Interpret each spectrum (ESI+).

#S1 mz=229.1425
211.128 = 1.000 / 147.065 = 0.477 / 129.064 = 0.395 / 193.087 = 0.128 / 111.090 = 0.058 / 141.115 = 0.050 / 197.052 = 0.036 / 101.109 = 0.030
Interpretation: Ion formula probably C12H21O4+. This scan alone may not settle the call. Much of the strong signal is not assigned to this ion. Retention 7 s.

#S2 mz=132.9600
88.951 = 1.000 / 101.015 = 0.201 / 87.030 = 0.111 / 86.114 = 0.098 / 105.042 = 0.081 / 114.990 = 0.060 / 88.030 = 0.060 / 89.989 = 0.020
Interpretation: Likely inorganic or metal-containing ion. This scan alone may not settle the call. Retention 8 s.

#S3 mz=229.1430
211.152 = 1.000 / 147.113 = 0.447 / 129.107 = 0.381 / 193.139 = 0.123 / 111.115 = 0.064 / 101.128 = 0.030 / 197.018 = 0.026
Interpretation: Ion formula probably C12H21O4+. This scan alone may not settle the call. Much of the strong signal is not assigned to this ion. Retention 39 s.

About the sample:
Organism: Homo sapiens
Acquired on: LTQ Orbitrap Velos (Thermo Scientific)
Material: maternal plasma
Study: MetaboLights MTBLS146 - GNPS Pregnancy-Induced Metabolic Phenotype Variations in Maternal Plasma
Keywords: Homo sapiens
